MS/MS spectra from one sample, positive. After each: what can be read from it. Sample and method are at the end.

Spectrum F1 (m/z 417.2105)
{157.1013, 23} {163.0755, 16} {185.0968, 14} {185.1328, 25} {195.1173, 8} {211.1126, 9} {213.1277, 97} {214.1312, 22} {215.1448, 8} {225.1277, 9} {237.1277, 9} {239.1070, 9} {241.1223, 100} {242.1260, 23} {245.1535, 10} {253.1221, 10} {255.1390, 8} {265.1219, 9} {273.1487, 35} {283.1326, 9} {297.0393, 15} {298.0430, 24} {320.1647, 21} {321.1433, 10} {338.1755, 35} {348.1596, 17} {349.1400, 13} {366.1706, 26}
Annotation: Ion C23H30NO6+, likely [M+H]+ of C23H29NO6; structure open. The selected precursor is its M+1 isotope peak. Estimated probability 0.85. It comes off at 614 s.

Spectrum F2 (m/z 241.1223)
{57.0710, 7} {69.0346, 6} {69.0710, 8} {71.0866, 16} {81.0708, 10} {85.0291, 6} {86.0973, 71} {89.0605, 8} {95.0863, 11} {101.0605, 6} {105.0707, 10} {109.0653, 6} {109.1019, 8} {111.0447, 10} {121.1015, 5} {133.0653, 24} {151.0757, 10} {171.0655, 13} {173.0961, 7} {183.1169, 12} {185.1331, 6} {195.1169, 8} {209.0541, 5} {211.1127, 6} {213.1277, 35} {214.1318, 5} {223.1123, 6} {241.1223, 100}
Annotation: Precursor loses CO to 213.1277, CH2O2 to 195.1169. Fragments with one fitting formula: 121.1015 C9H13+, 111.0447 C6H7O2+, 109.1019 C8H13+, 109.0653 C7H9O+, 105.0707 C8H9+, 101.0605 C5H9O2+, 95.0863 C7H11+, 89.0605 C4H9O2+, 86.0973 C5H12N+, 85.0291 C4H5O2+, 81.0708 C6H9+. Commonly read as 86.0973 (leucine or isoleucine immonium), though other structures fit. It comes off at 620 s.

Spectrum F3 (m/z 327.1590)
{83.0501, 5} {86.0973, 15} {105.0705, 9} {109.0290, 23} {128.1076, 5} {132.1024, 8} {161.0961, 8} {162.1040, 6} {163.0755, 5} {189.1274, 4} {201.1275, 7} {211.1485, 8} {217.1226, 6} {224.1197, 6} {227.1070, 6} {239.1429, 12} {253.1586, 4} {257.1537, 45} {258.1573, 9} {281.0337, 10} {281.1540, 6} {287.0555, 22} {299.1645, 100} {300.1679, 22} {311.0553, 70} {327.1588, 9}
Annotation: Precursor loses CO to 299.1645. Fragments with one fitting formula: 132.1024 C6H14NO2+, 128.1076 C7H14NO+, 109.0290 C6H5O2+, 105.0705 C8H9+, 86.0973 C5H12N+. It comes off at 621 s.

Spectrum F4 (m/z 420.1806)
{90.0557, 18} [C3H8NO2+] {101.0604, 19} [C5H9O2+] {105.0705, 23} [C8H9+] {115.0759, 11} [C6H11O2+] {121.0652, 15} [C8H9O+] {133.1015, 11} [C10H13+] {151.0755, 14} [C9H11O2+] {209.1332, 15} [C16H17+] {213.1277, 31} [C15H17O+] {227.1435, 11} [C16H19O+ (loss of C9H7NO4)] {237.1276, 16} [C17H17O+ (loss of C8H9NO4)] {241.1228, 32} [C16H17O2+ (loss of C9H9NO3)] {247.1123, 16} [C18H15O+ (loss of C7H11NO4)] {255.1380, 61} [C17H19O2+ (loss of C8H7NO3)] {265.1223, 13} [C18H17O2+ (loss of C7H9NO3)] {273.0901, 18} {273.1485, 12} [C17H21O3+ (loss of C8H5NO2)] {283.1334, 60} [C18H19O3+ (loss of C7H7NO2)] {284.1373, 13} {300.1381, 100} [C21H18NO+ (loss of C4H8O4)] {301.1452, 90} [C18H21O4+ (loss of C7H5NO)] {302.1496, 24} {313.1104, 16} [C21H15NO2+•] {328.1335, 73} [C22H18NO2+ (loss of C3H8O3)] {329.1370, 20} {360.1596, 42} [C23H22NO3+ (loss of C2H4O2)] {361.1662, 17} {376.2600, 11}
Annotation: Ion C25H26NO5+, likely [M+H]+ of C25H25NO5; structure open. Estimated probability 0.76. It comes off at 624 s.

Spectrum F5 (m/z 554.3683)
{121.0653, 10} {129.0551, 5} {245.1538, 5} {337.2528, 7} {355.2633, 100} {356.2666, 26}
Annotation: Fragments with one fitting formula: 129.0551 C6H9O3+, 121.0653 C8H9O+. It comes off at 628 s.

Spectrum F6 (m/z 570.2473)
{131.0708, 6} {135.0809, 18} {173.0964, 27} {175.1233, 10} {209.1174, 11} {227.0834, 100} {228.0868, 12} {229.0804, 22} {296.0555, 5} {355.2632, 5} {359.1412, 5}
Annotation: Ranked ion formulas (unconfirmed): C26H40N3O9S+ (score 0.12, explains 100%). Fragments with one fitting formula: 135.0809 C9H11O+, 131.0708 C6H11O3+. It comes off at 630 s.

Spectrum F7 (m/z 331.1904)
{98.9849, 30} {211.1483, 6} [C16H19+ (loss of C4H8O4)] {229.1227, 4} [C15H17O2+ (loss of C5H10O2)] {239.1795, 100} [C18H23+ (loss of C2H4O4)] {240.1829, 21} {241.1955, 4} [C18H25+ (loss of C2H2O4)] {257.1898, 10} [C18H25O+ (loss of C2H2O3)] {267.1742, 7} [C19H23O+ (loss of CH2O2 + H2O)] {285.1851, 75} [C19H25O2+ (loss of CH2O2)] {286.1885, 17}
Annotation: Ion C20H27O4+, likely [M+H]+ of C20H26O4; structure open. Estimated probability 0.83. It comes off at 630 s.

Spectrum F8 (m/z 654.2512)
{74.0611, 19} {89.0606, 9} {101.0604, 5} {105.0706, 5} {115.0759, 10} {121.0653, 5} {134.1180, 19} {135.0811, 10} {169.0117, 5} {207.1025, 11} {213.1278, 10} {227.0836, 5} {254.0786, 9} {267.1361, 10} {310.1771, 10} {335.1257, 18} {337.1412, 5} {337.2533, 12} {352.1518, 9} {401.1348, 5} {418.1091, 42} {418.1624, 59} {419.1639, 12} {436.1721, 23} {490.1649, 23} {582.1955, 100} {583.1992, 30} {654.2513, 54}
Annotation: Ranked ion formulas (unconfirmed): C32H41NNaO12+ (score 0.10, explains 94%). Fragments with one fitting formula: 135.0811 C9H11O+, 134.1180 C6H16NO2+, 121.0653 C8H9O+, 115.0759 C6H11O2+, 105.0706 C8H9+, 101.0604 C5H9O2+, 89.0606 C4H9O2+, 74.0611 C3H8NO+. It comes off at 638 s.

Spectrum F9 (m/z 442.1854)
{55.0190, 20} [C3H3O+] {81.0706, 17} [C6H9+] {95.0862, 18} [C7H11+] {101.0605, 89} [C5H9O2+] {105.0705, 74} [C8H9+] {107.0860, 17} [C8H11+] {115.0760, 19} [C6H11O2+] {117.0550, 100} [C5H9O3+] {121.0652, 36} [C8H9O+] {135.0446, 17} [C8H7O2+] {135.0809, 18} [C9H11O+] {157.1015, 19} [C12H13+] {173.0963, 34} [C12H13O+] {177.1640, 84} [C13H21+] {185.1324, 16} [C14H17+] {189.1647, 21} [C14H21+] {203.1805, 26} [C15H23+] {213.1276, 26} [C15H17O+] {237.1269, 17} {239.1058, 21} {241.1218, 19} {253.1224, 17} [C17H17O2+ (loss of C7H11NO5)] {265.1222, 39} [C18H17O2+ (loss of C6H11NO5)] {281.1158, 19} {311.1283, 25} [C19H19O4+ (loss of C5H9NO3)] {318.1496, 21} [C21H20NO2+ (loss of C3H8O5)] {355.2637, 28} {364.1544, 18} [C22H22NO4+ (loss of C2H6O3)]
Annotation: Ion C24H28NO7+, likely [M+H]+ of C24H27NO7; structure open. A better scan would help confirm this. Estimated probability 0.72. It comes off at 639 s.
Ranked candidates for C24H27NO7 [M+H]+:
  Platensimycin, CC12CC34C=CC(=O)C(C)(CCC(=O)Nc5c(O)ccc(C(=O)O)c5O)C3C(CC1C4)O2 0.20
  Platencin A1, C=C1CC23C=CC(=O)C(C)(CCC(=O)Nc4c(O)ccc(C(=O)O)c4O)C2CC1CC3O 0.04
  something else 0.76

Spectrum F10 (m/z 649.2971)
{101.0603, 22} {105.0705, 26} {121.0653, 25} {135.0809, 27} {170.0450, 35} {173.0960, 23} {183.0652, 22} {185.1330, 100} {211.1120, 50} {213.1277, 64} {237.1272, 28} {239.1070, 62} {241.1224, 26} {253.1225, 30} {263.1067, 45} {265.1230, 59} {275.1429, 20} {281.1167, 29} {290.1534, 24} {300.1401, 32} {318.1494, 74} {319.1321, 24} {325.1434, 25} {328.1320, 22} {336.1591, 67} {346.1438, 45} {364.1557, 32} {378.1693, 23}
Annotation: Ranked ion formulas (unconfirmed): C32H45N2O12+ (score 0.21, explains 100%). Fragments with one fitting formula: 135.0809 C9H11O+, 121.0653 C8H9O+, 105.0705 C8H9+, 101.0603 C5H9O2+. It comes off at 639 s.

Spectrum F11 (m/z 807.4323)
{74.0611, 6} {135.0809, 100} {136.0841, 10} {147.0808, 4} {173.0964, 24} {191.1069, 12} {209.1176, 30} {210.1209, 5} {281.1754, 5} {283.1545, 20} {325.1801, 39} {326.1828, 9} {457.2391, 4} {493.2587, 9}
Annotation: Fragments with one fitting formula: 135.0809 C9H11O+, 74.0611 C3H8NO+. It comes off at 640 s.

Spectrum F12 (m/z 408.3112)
{71.0865, 6} [C5H11+] {73.0656, 5} [C4H9O+] {81.0706, 4} [C6H9+] {101.0604, 12} [C5H9O2+] {105.0707, 23} [C8H9+] {115.0757, 8} [C6H11O2+] {121.0652, 7} [C8H9O+] {135.0812, 8} [C9H11O+] {145.1015, 13} [C11H13+] {149.1327, 6} [C11H17+] {186.2220, 5} [C12H28N+] {215.1796, 7} [C16H23+ (loss of C8H19NO4)] {245.1535, 5} {259.1703, 4} {277.1231, 5} {309.2579, 100} [C23H33+ (loss of CH9NO4)] {310.2615, 32} {319.2414, 6} {327.2680, 6} [C23H35O+ (loss of CH7NO3)] {337.2534, 27} [C24H33O+ (loss of H9NO3)] {338.2552, 9} {355.2633, 100} [C24H35O2+ (loss of 2 H2O + NH3)] {356.2666, 29} {373.2738, 42} [C24H37O3+ (loss of H2O + NH3)] {374.2764, 12}
Annotation: Tentatively 12-Ketolithocholic acid, CC(CCC(=O)O)C1CCC2C3CCC4CC(O)CCC4(C)C3CC(=O)C12C (C24H38O4, [M+NH4]+). Estimated probability 0.55. It comes off at 641 s.
Ranked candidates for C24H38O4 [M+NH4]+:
  12-Ketolithocholic acid, CC(CCC(=O)O)C1CCC2C3CCC4CC(O)CCC4(C)C3CC(=O)C12C 0.55
  7beta-Hydroxy-12-oxo-5beta-cholan-24-oic Acid, CC(CCC(=O)O)C1CCC2C3C(O)CC4CCCCC4(C)C3CC(=O)C12C 0.07
  3a,7k-chenodeoxy-cholic-acid, CC(CCC(=O)O)C1CCC2C3C(=O)CC4CC(O)CCC4(C)C3CCC12C 0.06
  something else 0.32

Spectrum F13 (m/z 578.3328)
{73.0658, 12} [C4H9O+] {76.0403, 23} [C2H6NO2+] {101.0604, 10} [C5H9O2+] {115.0758, 64} [C6H11O2+] {117.0551, 25} [C5H9O3+] {135.0808, 40} [C9H11O+] {135.1171, 11} [C10H15+] {158.0813, 16} [C7H12NO3+] {161.0961, 9} [C11H13O+] {161.1324, 9} [C12H17+] {173.0963, 36} [C12H13O+] {191.1069, 23} [C12H15O2+] {201.1645, 9} [C15H21+] {209.1173, 35} [C12H17O3+] {211.1482, 9} [C16H19+] {213.1276, 8} [C15H17O+] {215.1799, 21} [C16H23+] {229.1590, 14} [C16H21O+] {229.1946, 9} {263.1637, 11} [C16H23O3+] {281.1745, 21} [C16H25O4+] {304.1906, 8} [C18H26NO3+] {321.2579, 32} [C24H33+] {322.2621, 7} {339.2686, 61} [C24H35O+] {340.2721, 15} {414.3003, 100} [C26H40NO3+ (loss of C5H8O6)] {415.3036, 32}
Annotation: Ion C31H48NO9+, likely [M+H]+ of C31H47NO9; structure open. Likely class: Steroids and steroid derivatives. Estimated probability 0.81. It comes off at 652 s.

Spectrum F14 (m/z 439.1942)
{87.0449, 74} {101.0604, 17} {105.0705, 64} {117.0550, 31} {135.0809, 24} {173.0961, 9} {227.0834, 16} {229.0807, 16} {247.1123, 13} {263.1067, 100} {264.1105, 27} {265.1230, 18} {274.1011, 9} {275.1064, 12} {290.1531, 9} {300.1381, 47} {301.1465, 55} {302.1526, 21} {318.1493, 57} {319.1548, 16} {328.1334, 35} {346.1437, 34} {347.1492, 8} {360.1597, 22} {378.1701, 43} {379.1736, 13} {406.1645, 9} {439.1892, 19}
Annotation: Tentative composition C25H28NO6+. The selected precursor is its M+1 isotope peak. Estimated probability 0.64. It comes off at 655 s.

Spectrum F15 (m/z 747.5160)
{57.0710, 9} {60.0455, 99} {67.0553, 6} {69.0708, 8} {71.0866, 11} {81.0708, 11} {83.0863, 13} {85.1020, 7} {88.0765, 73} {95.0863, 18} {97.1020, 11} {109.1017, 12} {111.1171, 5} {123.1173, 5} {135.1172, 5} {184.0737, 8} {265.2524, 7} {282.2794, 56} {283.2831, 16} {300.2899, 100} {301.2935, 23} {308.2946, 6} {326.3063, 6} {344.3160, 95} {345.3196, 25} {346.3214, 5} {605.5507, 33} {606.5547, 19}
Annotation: Fragments with one fitting formula: 135.1172 C10H15+, 109.1017 C8H13+, 97.1020 C7H13+, 95.0863 C7H11+, 88.0765 C4H10NO+, 85.1020 C6H13+, 83.0863 C6H11+, 81.0708 C6H9+, 69.0708 C5H9+. It comes off at 656 s.

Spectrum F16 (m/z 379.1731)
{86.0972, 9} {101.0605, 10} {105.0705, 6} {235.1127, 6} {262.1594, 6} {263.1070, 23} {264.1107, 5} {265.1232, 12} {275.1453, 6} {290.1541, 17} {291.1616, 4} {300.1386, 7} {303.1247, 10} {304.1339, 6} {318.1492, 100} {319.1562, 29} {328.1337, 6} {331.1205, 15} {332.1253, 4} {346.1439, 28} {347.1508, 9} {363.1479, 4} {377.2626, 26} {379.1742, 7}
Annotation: Tentative composition C23H24NO4+. The selected precursor is its M+1 isotope peak. Estimated probability 0.74. It comes off at 663 s.

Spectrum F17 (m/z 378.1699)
{86.0970, 4} [C5H12N+] {101.0603, 11} [C5H9O2+] {105.0705, 9} [C8H9+] {235.1111, 6} {262.1593, 4} [C19H20N+ (loss of C4H4O4)] {263.1072, 22} [C18H15O2+ (loss of C5H9NO2)] {264.1101, 6} {265.1239, 9} [C18H17O2+ (loss of C5H7NO2)] {275.1422, 4} {290.1542, 14} [C20H20NO+ (loss of C3H4O3)] {293.1850, 7} {300.1389, 15} [C21H18NO+ (loss of C2H6O3)] {301.1425, 5} {302.1865, 7} {303.1246, 10} {304.1325, 5} {318.1490, 100} [C21H20NO2+ (loss of C2H4O2)] {319.1555, 28} {328.1339, 17} [C22H18NO2+ (loss of CH6O2)] {329.1362, 5} {331.1212, 13} [C21H17NO3+•] {346.1440, 25} [C22H20NO3+ (loss of CH4O)] {347.1517, 7} {376.2592, 98} {378.1693, 19} [precursor]
Annotation: Tentative composition C23H24NO4+. Estimated probability 0.79. It comes off at 664 s.

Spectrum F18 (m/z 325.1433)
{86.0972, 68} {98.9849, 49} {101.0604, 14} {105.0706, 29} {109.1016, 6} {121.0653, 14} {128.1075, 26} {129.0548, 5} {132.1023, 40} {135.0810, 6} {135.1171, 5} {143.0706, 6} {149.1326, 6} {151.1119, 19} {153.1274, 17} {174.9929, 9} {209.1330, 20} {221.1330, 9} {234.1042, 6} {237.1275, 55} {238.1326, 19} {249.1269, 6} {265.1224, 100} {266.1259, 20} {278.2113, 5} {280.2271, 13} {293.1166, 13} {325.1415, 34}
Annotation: Precursor loses C2H4O2 to 265.1224. Fragments with one fitting formula: 135.1171 C10H15+, 135.0810 C9H11O+, 132.1023 C6H14NO2+, 128.1075 C7H14NO+, 121.0653 C8H9O+, 109.1016 C8H13+, 105.0706 C8H9+, 101.0604 C5H9O2+, 86.0972 C5H12N+. Commonly read as 86.0972 (leucine or isoleucine immonium), though other structures fit. It comes off at 665 s.

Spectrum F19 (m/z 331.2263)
{69.0711, 12} [C5H9+] {71.0866, 13} [C5H11+] {74.0610, 100} {81.0709, 18} [C6H9+] {95.0863, 28} [C7H11+] {98.9849, 34} {101.0604, 20} [C5H9O2+] {105.0705, 55} [C8H9+] {107.0861, 18} [C8H11+] {109.1018, 22} [C8H13+] {111.0444, 19} [C6H7O2+] {113.0602, 21} [C6H9O2+] {121.0655, 13} [C8H9O+] {121.1016, 16} [C9H13+] {123.1173, 17} [C9H15+] {133.1020, 14} [C10H13+ (loss of C11H18O3)] {173.0960, 16} [C12H13O+ (loss of C9H18O2)] {177.0912, 57} [C11H13O2+ (loss of C10H18O)] {187.1123, 13} [C13H15O+ (loss of C8H16O2)] {187.1490, 13} [C14H19+ (loss of C7H12O3)] {213.1274, 17} [C15H17O+ (loss of C6H14O2)] {217.1224, 18} [C14H17O2+ (loss of C7H14O)] {227.1439, 13} [C16H19O+ (loss of C5H12O2)] {237.1279, 16} {241.1225, 23} {255.1385, 22} {312.0593, 17} {313.2175, 13} [C21H29O2+ (loss of H2O)]
Annotation: The ion is C21H31O3+. Estimated probability 0.92. It comes off at 667 s.
Ranked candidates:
  Bezisterim, C#CC1(O)CCC2C3C(O)C=C4CC(O)CCC4(C)C3CCC21C as [M+H]+ 0.24
  ACTG-toxin A, CC(C)=CCCC(C)C1=CCC(C)(O)C1CC1=C(O)C(O)CCC1=O as [M+H-H2O]+ 0.04
  COC(=O)C1(C)CCCC2(C)C1CCC1(C)c3cocc3CCC12 as [M+H]+ 0.04
  something else 0.68

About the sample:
Organism: Fusarium fujikuroi
MS platform: Q Exactive
Medium: low-nitrogen ICI medium (6 mM NH4NO3)
Treatment: unconditioned medium control
Material: culture extract
Dataset: Fusarium
